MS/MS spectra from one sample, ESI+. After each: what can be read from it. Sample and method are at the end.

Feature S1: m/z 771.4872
{"mass": [769.4969, 442.3840, 441.3779, 399.2399, 398.2453, 397.2390, 385.1884, 369.2083, 95.0878], "intensity": [9.12, 3.85, 5.78, 11.39, 23.06, 100.00, 4.36, 3.17, 6.68], "label": ["", "", "", "C25H29N5+•", "", "C26H29N4+", "C21H21N8+", "", ""]}
What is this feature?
Tentative composition C50H59N8+. Estimated probability 0.60. Retention time: 639 s.

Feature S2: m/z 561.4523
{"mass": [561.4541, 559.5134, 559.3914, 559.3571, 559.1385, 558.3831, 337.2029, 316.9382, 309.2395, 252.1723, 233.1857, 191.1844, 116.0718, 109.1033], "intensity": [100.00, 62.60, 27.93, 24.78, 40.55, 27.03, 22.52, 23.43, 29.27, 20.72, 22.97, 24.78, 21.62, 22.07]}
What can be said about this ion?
Tentative composition C35H61O5+. This scan alone may not settle the call. Some main peaks are unassigned, so the spectrum may be mixed. Retention time: 640 s.

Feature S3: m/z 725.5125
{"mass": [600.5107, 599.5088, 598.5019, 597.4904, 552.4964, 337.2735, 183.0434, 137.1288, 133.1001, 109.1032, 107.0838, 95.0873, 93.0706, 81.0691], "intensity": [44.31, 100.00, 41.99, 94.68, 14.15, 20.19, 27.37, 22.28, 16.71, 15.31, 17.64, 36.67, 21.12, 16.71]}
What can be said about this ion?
The ion is C41H74O8P+. This scan alone may not settle the call. Retention time: 642 s.

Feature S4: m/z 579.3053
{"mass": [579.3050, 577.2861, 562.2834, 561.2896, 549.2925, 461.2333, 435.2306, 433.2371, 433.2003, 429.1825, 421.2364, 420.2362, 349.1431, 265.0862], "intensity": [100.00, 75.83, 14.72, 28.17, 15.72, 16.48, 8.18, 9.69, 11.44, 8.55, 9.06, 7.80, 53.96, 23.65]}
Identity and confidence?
Mass differences fit CH2O to 549.2925. No formula scored well. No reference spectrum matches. Retention time: 643 s.

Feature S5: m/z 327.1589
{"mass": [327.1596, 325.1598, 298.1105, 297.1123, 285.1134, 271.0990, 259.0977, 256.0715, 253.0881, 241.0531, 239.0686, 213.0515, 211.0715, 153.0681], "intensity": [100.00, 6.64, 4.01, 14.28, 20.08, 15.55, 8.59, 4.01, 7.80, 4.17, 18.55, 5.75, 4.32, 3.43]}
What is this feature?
The ion is C20H23O4+. This scan alone may not settle the call. Retention time: 645 s.

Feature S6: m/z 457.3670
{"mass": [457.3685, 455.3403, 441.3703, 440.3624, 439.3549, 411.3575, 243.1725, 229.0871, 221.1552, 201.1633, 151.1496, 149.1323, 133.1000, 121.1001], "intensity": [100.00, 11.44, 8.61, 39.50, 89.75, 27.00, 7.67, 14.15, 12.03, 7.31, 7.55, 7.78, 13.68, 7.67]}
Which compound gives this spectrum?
The ion is C30H49O3+. Retention time: 645 s.

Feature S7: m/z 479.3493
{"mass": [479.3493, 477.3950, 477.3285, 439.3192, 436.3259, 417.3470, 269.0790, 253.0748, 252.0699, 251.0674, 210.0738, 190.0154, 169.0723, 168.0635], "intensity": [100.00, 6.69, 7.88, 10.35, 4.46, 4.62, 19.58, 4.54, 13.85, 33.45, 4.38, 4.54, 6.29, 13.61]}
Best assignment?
The ion is C30H48NaO3+. This ion alone may not settle the call. Retention time: 647 s.

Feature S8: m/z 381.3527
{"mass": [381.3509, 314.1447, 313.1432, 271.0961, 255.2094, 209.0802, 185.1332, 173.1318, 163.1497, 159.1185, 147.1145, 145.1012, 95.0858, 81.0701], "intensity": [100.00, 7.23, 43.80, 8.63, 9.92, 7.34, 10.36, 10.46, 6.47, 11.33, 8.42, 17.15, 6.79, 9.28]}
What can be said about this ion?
Tentative composition C28H45+. This scan alone may not settle the call. Retention time: 647 s.

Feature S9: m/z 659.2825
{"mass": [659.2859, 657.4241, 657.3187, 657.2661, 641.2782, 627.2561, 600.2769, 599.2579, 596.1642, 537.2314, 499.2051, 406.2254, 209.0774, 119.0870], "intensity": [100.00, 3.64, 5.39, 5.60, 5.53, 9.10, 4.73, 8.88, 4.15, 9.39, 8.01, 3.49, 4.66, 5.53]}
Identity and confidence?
Tentative composition C36H44NaO10+. This scan alone may not settle the call. Retention time: 650 s.

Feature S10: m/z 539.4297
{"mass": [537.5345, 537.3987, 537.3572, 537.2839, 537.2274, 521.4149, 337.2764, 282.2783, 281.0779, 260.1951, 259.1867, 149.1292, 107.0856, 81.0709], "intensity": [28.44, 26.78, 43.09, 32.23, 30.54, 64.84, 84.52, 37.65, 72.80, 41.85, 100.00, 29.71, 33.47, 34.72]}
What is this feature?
The ion is C32H59O6+. This scan alone may not settle the call. Some main peaks are unassigned, so the spectrum may be mixed. Retention time: 650 s.

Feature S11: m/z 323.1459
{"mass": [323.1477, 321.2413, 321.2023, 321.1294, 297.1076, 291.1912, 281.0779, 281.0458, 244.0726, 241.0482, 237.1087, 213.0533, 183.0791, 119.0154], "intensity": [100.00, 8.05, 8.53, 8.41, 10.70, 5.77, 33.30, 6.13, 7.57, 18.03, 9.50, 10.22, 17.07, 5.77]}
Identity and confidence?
No formula scored well. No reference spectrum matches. Retention time: 652 s.

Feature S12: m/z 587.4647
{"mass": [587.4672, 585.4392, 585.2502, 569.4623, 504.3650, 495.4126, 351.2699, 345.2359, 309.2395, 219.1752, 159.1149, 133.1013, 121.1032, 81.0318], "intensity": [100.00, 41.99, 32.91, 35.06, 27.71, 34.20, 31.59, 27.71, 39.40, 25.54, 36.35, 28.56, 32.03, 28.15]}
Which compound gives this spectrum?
Tentative composition C37H63O5+. This scan alone may not settle the call. Some main peaks are unassigned, so the spectrum may be mixed. Retention time: 652 s.

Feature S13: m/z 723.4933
{"mass": [721.4495, 721.3278, 720.1915, 600.5062, 599.5030, 598.4897, 597.4861, 479.3496, 149.0055, 145.1008, 127.0150, 109.1011, 95.0854, 81.0689], "intensity": [10.44, 7.90, 11.24, 29.59, 90.23, 52.88, 100.00, 16.74, 10.17, 7.63, 9.10, 7.63, 25.56, 14.86], "label": ["", "", "", "", "C37H68NaO4+ loss of C2H5O4P", "", "", "C25H52O6P+", "", "C11H13+", "", "C8H13+", "C7H11+", "C6H9+"]}
What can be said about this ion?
Tentatively 1-palmitoyl-2-linoleoyl-glycero-3-phosphoethanol, CCCCCC=CCC=CCCCCCCCC(=O)OC(COC(=O)CCCCCCCCCCCCCCC)COP(=O)(O)OCC or a related isomer (C39H73O8P, [M+Na]+). Estimated probability 0.58. Retention time: 652 s.
Possible structures for C39H73O8P [M+Na]+ (probability): 1-palmitoyl-2-linoleoyl-glycero-3-phosphoethanol, CCCCCC=CCC=CCCCCCCCC(=O)OC(COC(=O)CCCCCCCCCCCCCCC)COP(=O)(O)OCC: 14%; CCCCCCC=CCC=CCCCCCCCC(=O)OC(COC(=O)CCCCCCCCCCCCCCC)COP(=O)(O)OC: 10%; CCCCCC=CCC=CCCCCCCCC(=O)OC(COC(=O)C(C)CCCCCCCCCCCCC)COP(=O)(O)OCC: 8%; not listed: 68%

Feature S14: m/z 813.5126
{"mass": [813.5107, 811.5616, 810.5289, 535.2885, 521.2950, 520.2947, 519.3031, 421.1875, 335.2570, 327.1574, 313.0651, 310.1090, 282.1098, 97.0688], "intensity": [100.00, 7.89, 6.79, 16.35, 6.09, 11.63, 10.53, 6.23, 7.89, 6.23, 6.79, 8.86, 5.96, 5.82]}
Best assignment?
Tentative composition C45H74NaO11+. This scan alone may not settle the call. Retention time: 652 s.

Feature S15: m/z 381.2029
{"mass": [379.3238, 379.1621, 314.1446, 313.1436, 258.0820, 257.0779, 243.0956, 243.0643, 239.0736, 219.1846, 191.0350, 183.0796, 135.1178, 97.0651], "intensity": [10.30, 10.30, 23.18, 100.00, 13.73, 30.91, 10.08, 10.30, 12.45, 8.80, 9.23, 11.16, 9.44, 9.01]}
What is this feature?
Tentative composition C22H30NaO4+. This scan alone may not settle the call. Retention time: 652 s.

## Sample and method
Source: Citrus sinensis
Instrument: maXis 4G
Preparation in this study: Leaves extracted with ethanol; LC-MS on a maXis 4G QTOF mass spectrometer.
Extract: ethanol
Material: leaf
Method: maXis 4G LC-MS
Title: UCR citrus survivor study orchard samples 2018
